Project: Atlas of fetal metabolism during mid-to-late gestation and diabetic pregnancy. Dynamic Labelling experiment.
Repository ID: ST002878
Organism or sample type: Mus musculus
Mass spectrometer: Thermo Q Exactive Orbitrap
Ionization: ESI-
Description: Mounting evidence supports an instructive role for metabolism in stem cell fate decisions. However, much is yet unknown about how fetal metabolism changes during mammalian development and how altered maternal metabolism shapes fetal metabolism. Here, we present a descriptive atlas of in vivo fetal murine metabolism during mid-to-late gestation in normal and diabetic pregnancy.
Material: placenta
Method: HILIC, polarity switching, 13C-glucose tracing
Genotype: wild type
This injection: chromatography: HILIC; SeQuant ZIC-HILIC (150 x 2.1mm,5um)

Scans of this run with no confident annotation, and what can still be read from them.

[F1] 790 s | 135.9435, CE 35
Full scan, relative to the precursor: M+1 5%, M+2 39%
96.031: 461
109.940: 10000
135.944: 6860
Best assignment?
Likely inorganic or metal-containing ion. Estimated probability 0.65.

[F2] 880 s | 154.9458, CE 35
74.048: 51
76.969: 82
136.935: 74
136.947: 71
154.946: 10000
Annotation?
Likely inorganic or metal-containing ion. Estimated probability 0.65.

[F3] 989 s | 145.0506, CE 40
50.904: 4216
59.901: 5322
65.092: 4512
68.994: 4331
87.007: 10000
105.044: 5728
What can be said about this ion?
Best ion formula, uncertain: C6H9O4-. Some main peaks are unassigned, so the spectrum may be mixed. The spectrum may be mixed.

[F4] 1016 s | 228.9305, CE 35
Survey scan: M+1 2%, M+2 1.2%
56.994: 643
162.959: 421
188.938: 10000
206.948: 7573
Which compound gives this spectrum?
Likely inorganic or metal-containing ion. Estimated probability 0.80.

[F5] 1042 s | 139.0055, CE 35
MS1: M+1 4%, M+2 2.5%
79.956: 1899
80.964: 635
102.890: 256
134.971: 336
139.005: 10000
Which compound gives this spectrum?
Likely inorganic or metal-containing ion. Estimated probability 0.80.

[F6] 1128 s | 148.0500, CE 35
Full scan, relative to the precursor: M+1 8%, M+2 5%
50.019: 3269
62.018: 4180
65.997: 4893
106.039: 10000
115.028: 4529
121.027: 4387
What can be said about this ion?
Best ion formula, uncertain: C7H6N3O-. This scan alone may not settle the call. Some main peaks are unassigned, so the spectrum may be mixed.

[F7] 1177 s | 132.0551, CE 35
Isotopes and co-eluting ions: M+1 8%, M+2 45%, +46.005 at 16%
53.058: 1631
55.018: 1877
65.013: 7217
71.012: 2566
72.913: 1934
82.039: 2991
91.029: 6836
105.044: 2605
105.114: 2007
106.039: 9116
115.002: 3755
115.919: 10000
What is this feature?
Mass differences fit HCN to 105.044.

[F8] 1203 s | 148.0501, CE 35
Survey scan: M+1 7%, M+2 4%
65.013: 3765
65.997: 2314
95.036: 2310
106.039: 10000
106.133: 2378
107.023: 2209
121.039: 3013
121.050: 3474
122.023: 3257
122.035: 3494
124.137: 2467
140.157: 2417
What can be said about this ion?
Mass differences fit HCN to 121.039, C2H2O to 106.039.

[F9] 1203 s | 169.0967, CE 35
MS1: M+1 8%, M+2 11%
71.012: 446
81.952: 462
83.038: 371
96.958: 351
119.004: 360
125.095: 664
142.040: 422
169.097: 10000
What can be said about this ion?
Best ion formula, uncertain: C8H13N2O2-. This spectrum alone may not be enough to confirm it.

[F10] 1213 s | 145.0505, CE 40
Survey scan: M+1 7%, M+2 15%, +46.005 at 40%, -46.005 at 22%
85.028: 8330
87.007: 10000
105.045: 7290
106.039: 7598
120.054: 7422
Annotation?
Ion formula C6H9O4-; adduct and structure open. Some main peaks are unassigned, so the spectrum may be mixed.

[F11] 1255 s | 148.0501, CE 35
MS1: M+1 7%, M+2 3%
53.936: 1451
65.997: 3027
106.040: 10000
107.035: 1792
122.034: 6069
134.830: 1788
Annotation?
Mass differences fit C2H2O to 106.040. Small ions: 107.035 C3H7O4-.

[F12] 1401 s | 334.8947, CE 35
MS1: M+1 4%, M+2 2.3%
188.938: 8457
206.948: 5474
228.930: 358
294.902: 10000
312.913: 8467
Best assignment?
Likely inorganic or metal-containing ion. Estimated probability 0.80.

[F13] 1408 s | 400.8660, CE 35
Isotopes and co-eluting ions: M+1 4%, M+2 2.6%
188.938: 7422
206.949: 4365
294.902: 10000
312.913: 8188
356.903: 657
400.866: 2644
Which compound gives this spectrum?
Likely inorganic or metal-containing ion. Estimated probability 0.80.

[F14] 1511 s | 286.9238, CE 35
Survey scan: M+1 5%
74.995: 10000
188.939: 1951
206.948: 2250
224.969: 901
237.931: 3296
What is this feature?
Likely inorganic or metal-containing ion. Estimated probability 0.80.

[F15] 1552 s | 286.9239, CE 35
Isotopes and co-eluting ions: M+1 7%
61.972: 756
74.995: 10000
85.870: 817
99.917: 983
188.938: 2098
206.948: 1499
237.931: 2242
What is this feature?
Likely inorganic or metal-containing ion. Estimated probability 0.80.

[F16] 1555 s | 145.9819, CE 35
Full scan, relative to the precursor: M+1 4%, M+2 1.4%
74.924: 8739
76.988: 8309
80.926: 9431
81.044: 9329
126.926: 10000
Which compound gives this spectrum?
Likely inorganic or metal-containing ion. Estimated probability 0.65.

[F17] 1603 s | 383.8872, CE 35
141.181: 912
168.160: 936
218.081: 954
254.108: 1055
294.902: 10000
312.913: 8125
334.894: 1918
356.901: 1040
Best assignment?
Likely inorganic or metal-containing ion. Estimated probability 0.80.

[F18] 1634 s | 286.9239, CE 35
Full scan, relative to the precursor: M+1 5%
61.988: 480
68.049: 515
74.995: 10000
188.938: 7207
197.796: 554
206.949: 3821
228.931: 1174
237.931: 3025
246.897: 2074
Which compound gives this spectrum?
Likely inorganic or metal-containing ion. Estimated probability 0.80.

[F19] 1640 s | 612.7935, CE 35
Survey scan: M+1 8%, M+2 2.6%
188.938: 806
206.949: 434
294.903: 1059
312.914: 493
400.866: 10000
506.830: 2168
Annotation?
Likely inorganic or metal-containing ion. Estimated probability 0.80.

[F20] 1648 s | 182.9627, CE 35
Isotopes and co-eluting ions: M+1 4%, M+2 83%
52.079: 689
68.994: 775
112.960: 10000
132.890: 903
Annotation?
Likely inorganic or metal-containing ion. Estimated probability 0.65.

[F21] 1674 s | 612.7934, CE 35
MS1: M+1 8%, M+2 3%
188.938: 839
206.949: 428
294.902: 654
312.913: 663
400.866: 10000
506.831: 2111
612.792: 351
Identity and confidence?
Likely inorganic or metal-containing ion. Estimated probability 0.80.
